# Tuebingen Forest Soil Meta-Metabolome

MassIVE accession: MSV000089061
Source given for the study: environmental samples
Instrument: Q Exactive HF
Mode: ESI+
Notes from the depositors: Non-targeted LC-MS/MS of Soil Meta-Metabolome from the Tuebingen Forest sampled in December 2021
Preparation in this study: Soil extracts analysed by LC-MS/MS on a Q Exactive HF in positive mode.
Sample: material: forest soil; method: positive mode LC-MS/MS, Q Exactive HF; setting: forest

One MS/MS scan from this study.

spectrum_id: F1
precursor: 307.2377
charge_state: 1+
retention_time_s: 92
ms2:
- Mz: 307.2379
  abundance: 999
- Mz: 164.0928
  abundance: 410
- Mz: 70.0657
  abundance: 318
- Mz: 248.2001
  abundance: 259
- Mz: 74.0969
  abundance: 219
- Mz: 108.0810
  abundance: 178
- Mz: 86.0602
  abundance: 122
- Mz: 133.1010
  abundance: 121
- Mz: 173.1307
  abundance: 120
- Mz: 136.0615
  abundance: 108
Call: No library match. No formula scored well. Fragments with one fitting formula: 108.0810 C7H10N+, 86.0602 C4H8NO+, 74.0969 C4H12N+.
